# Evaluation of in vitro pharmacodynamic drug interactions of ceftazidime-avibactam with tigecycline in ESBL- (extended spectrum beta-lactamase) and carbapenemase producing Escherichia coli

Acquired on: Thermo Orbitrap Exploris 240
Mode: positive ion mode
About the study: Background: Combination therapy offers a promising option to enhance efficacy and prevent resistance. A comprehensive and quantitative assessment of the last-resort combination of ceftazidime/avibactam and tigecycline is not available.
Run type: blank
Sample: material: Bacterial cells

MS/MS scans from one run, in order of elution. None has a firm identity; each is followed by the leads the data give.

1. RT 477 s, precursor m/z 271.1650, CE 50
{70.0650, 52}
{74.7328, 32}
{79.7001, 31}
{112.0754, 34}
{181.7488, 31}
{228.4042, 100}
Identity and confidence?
Tentative composition C13H23N2O4+. Much of the strong signal is not assigned to this ion.

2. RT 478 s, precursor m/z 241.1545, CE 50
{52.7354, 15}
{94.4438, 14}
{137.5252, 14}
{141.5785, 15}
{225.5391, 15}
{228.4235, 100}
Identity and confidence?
Ion formula C12H21N2O3+; adduct and structure open. This scan alone may not settle the call. Much of the strong signal is not assigned to this ion.

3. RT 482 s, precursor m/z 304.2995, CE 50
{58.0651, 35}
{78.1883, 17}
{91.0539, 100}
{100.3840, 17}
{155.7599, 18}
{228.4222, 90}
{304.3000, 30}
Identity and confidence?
Benzododecinium, CCCCCCCCCCCC[N+](C)(C)Cc1ccccc1 or a close isomer (C21H38N, [M]+).

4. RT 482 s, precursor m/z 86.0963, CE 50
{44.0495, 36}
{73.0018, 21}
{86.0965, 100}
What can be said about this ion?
Ion formula C5H12N+; adduct and structure open. This scan alone may not settle the call. Estimated probability 0.98.
Peak assignments: 44.0495 = C2H6N+ loss of C3H6; 86.0965 = precursor
Chance of each structure for C5H11N [M+H]+: 0.12 pentan-2-imine, CCCC(C)=N; 0.03 2-methylbutan-1-imine, CCC(C)C=N; 0.85 none of these

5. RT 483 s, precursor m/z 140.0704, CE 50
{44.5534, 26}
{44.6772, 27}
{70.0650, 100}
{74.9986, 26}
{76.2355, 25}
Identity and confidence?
Ion formula C7H10NO2+; adduct and structure open. This ion alone may not settle the call. Much of the strong signal is not assigned to this ion.

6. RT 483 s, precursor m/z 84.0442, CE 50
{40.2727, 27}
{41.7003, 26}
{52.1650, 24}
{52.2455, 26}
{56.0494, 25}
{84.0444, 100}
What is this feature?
Ion formula C4H6NO+; adduct and structure open. This scan alone may not settle the call. The spectrum may be mixed.

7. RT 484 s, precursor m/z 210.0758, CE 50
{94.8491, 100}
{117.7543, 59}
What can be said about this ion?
Ion formula C10H12NO4+; adduct and structure open. This scan alone may not settle the call. Much of the strong signal is not assigned to this ion.

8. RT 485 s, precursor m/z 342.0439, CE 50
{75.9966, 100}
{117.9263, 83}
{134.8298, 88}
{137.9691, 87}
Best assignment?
Likely inorganic or metal-containing ion. Estimated probability 0.65.

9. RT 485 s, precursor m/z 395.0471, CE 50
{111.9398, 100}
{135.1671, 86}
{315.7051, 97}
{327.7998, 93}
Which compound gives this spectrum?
Likely inorganic or metal-containing ion. Estimated probability 0.65.

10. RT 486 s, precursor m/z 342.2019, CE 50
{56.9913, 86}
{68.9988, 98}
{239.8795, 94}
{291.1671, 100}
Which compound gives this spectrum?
Ion formula C16H28N3O5+; adduct and structure open. This scan alone may not settle the call. Much of the strong signal is not assigned to this ion. The spectrum may be mixed.

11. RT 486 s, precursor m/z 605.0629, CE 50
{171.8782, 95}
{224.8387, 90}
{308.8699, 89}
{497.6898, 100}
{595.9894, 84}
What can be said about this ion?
Likely inorganic or metal-containing ion. Estimated probability 0.65.

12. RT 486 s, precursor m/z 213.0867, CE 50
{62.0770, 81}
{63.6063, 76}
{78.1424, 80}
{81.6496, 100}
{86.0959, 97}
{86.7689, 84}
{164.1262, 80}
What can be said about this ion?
Ion formula C9H13N2O4+; adduct and structure open. This scan alone may not settle the call. Much of the strong signal is not assigned to this ion. The spectrum may be mixed.

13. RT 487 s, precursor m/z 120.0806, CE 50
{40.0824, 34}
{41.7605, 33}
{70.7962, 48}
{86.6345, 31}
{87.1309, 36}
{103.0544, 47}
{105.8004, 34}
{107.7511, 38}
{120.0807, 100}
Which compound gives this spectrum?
Ion formula C8H10N+; adduct and structure open. This scan alone may not settle the call. Much of the strong signal is not assigned to this ion. The spectrum may be mixed.

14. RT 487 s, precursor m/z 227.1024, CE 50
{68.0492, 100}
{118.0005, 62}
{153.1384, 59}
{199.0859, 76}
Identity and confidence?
Tentative composition C10H15N2O4+. May be an in-source fragment. Estimated probability 0.81. The spectrum may be mixed.
Peak assignments: 68.0492 = C4H6N+

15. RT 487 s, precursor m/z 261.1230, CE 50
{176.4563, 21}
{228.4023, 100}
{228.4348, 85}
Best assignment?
Tentative composition C14H17N2O3+. This scan alone may not settle the call. Much of the strong signal is not assigned to this ion.

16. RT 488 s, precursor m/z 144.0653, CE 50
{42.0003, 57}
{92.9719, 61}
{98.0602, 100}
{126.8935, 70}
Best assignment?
C6H10NO3+; most likely C6H9NO3 as [M+H]+. No structure assigned. Much of the strong signal is not assigned to this ion.

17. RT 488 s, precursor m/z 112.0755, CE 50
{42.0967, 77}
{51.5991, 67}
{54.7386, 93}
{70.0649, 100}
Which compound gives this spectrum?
Ion formula C6H10NO+; adduct and structure open. May be an in-source fragment. Much of the strong signal is not assigned to this ion.

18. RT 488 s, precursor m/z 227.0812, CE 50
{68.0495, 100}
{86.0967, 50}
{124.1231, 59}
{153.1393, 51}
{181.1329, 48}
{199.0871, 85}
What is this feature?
Tentative composition C13H11N2O2+. This ion alone may not settle the call. Much of the strong signal is not assigned to this ion. The spectrum may be mixed.

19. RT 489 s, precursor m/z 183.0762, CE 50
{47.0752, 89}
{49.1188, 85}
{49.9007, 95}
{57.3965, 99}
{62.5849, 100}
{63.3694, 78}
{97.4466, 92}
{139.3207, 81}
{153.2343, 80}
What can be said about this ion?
Ion formula C8H11N2O3+; adduct and structure open. May be an in-source fragment. Much of the strong signal is not assigned to this ion. The spectrum may be mixed.

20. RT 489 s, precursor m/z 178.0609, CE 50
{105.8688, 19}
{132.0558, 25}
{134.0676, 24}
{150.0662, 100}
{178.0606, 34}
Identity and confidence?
C8H8N3O2+; most likely C8H7N3O2 as [M+H]+. No structure assigned. Estimated probability 0.86.
Peak assignments: 132.0558 = C7H6N3+ loss of CH2O2; 150.0662 = C7H8N3O+ loss of CO; 178.0606 = precursor
Chance of each structure for C8H7N3O2 [M+H]+: 0.09 2-methylpyrazolo[1,5-a]pyrimidine-6-carboxylic acid, Cc1cc2ncc(C(=O)O)cn2n1; 0.05 2-imidazo[1,2-a]pyrimidin-2-ylacetic acid, O=C(O)Cc1cn2cccnc2n1; 0.03 4-methyl-1H-imidazo[4,5-c]pyridine-6-carboxylic acid, Cc1nc(C(=O)O)cc2[nH]cnc12; 0.83 none of these

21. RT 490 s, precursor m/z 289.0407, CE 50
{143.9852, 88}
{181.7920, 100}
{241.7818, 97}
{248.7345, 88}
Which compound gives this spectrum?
Likely inorganic or metal-containing ion. Estimated probability 0.65.

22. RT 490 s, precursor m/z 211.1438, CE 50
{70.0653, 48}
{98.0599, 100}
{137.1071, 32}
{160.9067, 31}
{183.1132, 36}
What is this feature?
C11H19N2O2+; most likely C11H18N2O2 as [M+H]+. No structure assigned. Estimated probability 0.74. The spectrum may be mixed.
Peak assignments: 70.0653 = C4H8N+; 98.0599 = C5H8NO+; 137.1071 = C8H13N2+ loss of C3H6O2; 183.1132 = C9H15N2O2+ loss of C2H4
Chance of each structure for C11H18N2O2 [M+H]+: 0.29 Cyclo(proline-leucine), CC(C)CC1NC(=O)C2CCCN2C1=O; 0.71 none of these

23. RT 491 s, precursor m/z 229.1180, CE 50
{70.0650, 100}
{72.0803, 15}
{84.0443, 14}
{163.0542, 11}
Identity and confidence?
C10H17N2O4+; most likely C10H16N2O4 as [M+H]+. No structure assigned. Estimated probability 0.73. The spectrum may be mixed.
Peak assignments: 70.0650 = C4H8N+; 72.0803 = C4H10N+; 84.0443 = C4H6NO+

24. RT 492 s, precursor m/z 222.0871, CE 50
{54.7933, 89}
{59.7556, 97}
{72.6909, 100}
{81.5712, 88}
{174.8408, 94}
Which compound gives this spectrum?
Tentative composition C10H12N3O3+. This ion alone may not settle the call. Much of the strong signal is not assigned to this ion.

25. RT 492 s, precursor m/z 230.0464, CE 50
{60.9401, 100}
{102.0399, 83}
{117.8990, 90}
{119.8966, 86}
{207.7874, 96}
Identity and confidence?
Likely inorganic or metal-containing ion. Estimated probability 0.65. The spectrum may be mixed.

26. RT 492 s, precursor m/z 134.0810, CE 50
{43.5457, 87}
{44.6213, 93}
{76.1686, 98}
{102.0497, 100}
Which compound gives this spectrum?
Ion formula C5H12NO3+; adduct and structure open. This ion alone may not settle the call. Much of the strong signal is not assigned to this ion.

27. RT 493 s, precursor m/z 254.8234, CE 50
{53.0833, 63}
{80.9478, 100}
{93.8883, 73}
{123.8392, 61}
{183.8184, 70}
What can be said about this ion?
Likely inorganic or metal-containing ion. Estimated probability 0.65.

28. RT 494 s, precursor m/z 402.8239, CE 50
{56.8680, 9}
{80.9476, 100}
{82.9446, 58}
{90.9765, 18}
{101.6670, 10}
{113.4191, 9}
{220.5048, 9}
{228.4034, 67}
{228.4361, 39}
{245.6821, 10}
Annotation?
Likely inorganic or metal-containing ion. This scan alone may not settle the call. Estimated probability 0.78.

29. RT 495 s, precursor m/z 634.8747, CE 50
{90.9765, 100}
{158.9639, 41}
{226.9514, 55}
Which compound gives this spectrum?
Likely inorganic or metal-containing ion. Estimated probability 0.80.

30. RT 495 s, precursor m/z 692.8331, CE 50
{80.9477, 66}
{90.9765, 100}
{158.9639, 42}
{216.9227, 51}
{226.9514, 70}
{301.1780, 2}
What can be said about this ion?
Likely inorganic or metal-containing ion. Estimated probability 0.80.

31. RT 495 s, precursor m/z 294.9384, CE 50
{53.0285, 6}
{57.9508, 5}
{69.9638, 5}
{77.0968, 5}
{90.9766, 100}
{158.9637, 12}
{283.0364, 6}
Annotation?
Likely inorganic or metal-containing ion. Estimated probability 0.65.

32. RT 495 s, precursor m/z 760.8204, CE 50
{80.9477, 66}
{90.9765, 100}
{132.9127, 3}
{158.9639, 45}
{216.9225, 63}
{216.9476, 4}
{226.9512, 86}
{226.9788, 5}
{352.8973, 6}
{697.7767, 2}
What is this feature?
Likely salt cluster ion: C10H10O20ClNa12+. Estimated probability 0.89.

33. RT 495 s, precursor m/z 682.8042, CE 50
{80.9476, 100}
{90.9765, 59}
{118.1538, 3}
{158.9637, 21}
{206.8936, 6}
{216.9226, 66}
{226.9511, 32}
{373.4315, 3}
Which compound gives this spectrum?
Likely inorganic or metal-containing ion. Estimated probability 0.80.

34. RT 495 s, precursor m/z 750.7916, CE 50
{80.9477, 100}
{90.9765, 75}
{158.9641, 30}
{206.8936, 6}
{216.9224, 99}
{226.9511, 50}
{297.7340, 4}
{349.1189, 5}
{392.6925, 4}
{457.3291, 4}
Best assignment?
Likely salt cluster ion: C9H9O18Cl2Na12+. Estimated probability 0.92.
